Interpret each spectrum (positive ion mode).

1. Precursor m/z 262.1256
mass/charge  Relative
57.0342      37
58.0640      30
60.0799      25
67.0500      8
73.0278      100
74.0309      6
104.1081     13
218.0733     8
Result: Best ion formula, uncertain: C11H20NO6+. Elutes at 4.0 min.
Peak assignments: 104.1081 C5H14NO+ | 73.0278 C3H5O2+ | 60.0799 C3H10N+ | 58.0640 C3H8N+ | 57.0342 C3H5O+

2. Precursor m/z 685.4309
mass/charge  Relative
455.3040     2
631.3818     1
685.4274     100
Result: Ion C42H63NaO4P+, likely [M+Na]+ of C42H63O4P; structure open. This ion alone may not settle the call. Elutes at 3.8 min.
Peak assignments: 685.4274 C42H63NaO4P+ (precursor) | 631.3818 C38H57NaO4P+ loss of C4H6

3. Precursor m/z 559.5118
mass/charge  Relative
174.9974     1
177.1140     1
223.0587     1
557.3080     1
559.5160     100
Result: The ion is C34H68N2NaO2+. This ion alone may not settle the call. Elutes at 3.9 min.

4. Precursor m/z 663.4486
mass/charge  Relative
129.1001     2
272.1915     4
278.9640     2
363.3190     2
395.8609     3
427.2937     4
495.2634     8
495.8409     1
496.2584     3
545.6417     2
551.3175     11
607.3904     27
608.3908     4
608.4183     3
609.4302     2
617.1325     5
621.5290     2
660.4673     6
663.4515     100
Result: Tentatively Tris(2,4-di-tert-butylphenyl)phosphate, CC(C)(C)c1ccc(OP(=O)(Oc2ccc(C(C)(C)C)cc2C(C)(C)C)Oc2ccc(C(C)(C)C)cc2C(C)(C)C)c(C(C)(C)C)c1 (C42H63O4P, [M+H]+). Elutes at 4.0 min.
Peak assignments: 663.4515 C42H64O4P+ (precursor) | 607.3904 C38H56O4P+ loss of C4H8 | 495.2634 C30H40O4P+ | 427.2937 C24H44O4P+
Candidates for C42H63O4P [M+H]+, with the chance of each: Tris(2,4-di-tert-butylphenyl)phosphate, CC(C)(C)c1ccc(OP(=O)(Oc2ccc(C(C)(C)C)cc2C(C)(C)C)Oc2ccc(C(C)(C)C)cc2C(C)(C)C)c(C(C)(C)C)c1: 51% | something else: 49%

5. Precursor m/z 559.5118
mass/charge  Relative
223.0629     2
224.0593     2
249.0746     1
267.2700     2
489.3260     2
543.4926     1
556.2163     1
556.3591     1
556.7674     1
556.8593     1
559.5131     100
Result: The ion is C34H68N2NaO2+. This ion alone may not settle the call. Elutes at 3.9 min.

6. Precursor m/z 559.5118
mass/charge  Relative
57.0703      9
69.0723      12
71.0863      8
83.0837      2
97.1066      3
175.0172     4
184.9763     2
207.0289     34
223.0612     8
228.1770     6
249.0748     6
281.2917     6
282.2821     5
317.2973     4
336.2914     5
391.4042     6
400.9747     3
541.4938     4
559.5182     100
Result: Best ion formula, uncertain: C34H68N2NaO2+. This ion alone may not settle the call. Elutes at 3.9 min.

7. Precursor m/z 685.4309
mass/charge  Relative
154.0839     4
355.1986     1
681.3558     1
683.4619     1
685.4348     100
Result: The ion is C42H63NaO4P+. This ion alone may not settle the call. Elutes at 3.8 min.

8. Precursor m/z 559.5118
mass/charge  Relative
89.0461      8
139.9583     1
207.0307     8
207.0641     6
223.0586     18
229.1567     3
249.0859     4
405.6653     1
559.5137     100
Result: Best ion formula, uncertain: C34H68N2NaO2+. This ion alone may not settle the call. Elutes at 3.9 min.

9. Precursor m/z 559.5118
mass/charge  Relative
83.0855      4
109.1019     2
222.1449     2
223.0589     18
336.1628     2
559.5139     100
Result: The ion is C34H68N2NaO2+. This ion alone may not settle the call. Elutes at 3.9 min.

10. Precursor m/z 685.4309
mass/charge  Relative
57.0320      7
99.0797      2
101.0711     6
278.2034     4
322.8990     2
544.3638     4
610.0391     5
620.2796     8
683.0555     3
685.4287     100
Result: The ion is C42H63NaO4P+. This ion alone may not settle the call. Elutes at 3.8 min.

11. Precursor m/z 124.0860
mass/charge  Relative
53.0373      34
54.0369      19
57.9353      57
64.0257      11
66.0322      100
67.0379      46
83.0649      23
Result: Ion C6H10N3+, likely [M+H]+ of C6H9N3; structure open. Some main peaks are unassigned, so the spectrum may be mixed. Elutes at 4.0 min.

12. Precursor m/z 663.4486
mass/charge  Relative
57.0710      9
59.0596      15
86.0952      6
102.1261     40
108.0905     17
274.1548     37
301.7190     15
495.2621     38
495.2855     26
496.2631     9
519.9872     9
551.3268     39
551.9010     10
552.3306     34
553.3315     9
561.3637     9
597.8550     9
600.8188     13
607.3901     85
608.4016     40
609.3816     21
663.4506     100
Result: Ion C42H64O4P+, likely [M+H]+ of C42H63O4P; structure open. Likely class: Organic phosphoric acids and derivatives. Elutes at 4.0 min.
Peak assignments: 663.4506 C42H64O4P+ (precursor) | 607.3901 C38H56O4P+ loss of C4H8 | 551.3268 C34H48O4P+ | 495.2621 C30H40O4P+ | 57.0710 C4H9+
Candidates for C42H63O4P [M+H]+, with the chance of each: Tris(2,4-di-tert-butylphenyl)phosphate, CC(C)(C)c1ccc(OP(=O)(Oc2ccc(C(C)(C)C)cc2C(C)(C)C)Oc2ccc(C(C)(C)C)cc2C(C)(C)C)c(C(C)(C)C)c1: 43% | tris(2,6-ditert-butylphenyl) phosphate, CC(C)(C)c1cccc(C(C)(C)C)c1OP(=O)(Oc1c(C(C)(C)C)cccc1C(C)(C)C)Oc1c(C(C)(C)C)cccc1C(C)(C)C: 5% | something else: 52%

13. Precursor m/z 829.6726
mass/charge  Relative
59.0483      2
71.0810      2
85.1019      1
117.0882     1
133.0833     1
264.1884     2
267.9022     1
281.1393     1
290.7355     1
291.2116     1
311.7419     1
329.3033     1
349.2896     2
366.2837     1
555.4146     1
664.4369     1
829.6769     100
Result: By mass alone: 85.1019 C6H13+, 59.0483 C3H7O+. Elutes at 3.9 min.

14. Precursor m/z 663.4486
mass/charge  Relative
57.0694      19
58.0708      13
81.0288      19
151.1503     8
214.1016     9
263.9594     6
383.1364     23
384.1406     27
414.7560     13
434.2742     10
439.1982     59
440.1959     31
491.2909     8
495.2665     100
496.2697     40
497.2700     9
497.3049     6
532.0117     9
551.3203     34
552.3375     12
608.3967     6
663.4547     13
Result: Tentatively Tris(2,4-di-tert-butylphenyl)phosphate, CC(C)(C)c1ccc(OP(=O)(Oc2ccc(C(C)(C)C)cc2C(C)(C)C)Oc2ccc(C(C)(C)C)cc2C(C)(C)C)c(C(C)(C)C)c1 or a related isomer (C42H63O4P, [M+H]+). Likely class: Organic phosphoric acids and derivatives. Elutes at 4.0 min.
Peak assignments: 663.4547 C42H64O4P+ (precursor) | 495.2665 C30H40O4P+ | 439.1982 C26H32O4P+ | 383.1364 C22H24O4P+ | 57.0694 C4H9+
Candidates for C42H63O4P [M+H]+, with the chance of each: Tris(2,4-di-tert-butylphenyl)phosphate, CC(C)(C)c1ccc(OP(=O)(Oc2ccc(C(C)(C)C)cc2C(C)(C)C)Oc2ccc(C(C)(C)C)cc2C(C)(C)C)c(C(C)(C)C)c1: 43% | tris(2,6-ditert-butylphenyl) phosphate, CC(C)(C)c1cccc(C(C)(C)C)c1OP(=O)(Oc1c(C(C)(C)C)cccc1C(C)(C)C)Oc1c(C(C)(C)C)cccc1C(C)(C)C: 9% | tris(2,3-ditert-butylphenyl) phosphate, CC(C)(C)c1cccc(OP(=O)(Oc2cccc(C(C)(C)C)c2C(C)(C)C)Oc2cccc(C(C)(C)C)c2C(C)(C)C)c1C(C)(C)C: 8% | something else: 40%

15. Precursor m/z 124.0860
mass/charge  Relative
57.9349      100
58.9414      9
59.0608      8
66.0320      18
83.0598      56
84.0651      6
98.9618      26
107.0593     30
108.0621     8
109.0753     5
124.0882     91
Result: Mass differences fit NH3 to 107.0593. By mass alone: 59.0608 C2H7N2+. Elutes at 4.0 min.

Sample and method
Sample origin: Antarctic bacteria
Instrument: Agilent QTOF
Sample metadata: treatment: sodium nitroprusside (SNP)
Data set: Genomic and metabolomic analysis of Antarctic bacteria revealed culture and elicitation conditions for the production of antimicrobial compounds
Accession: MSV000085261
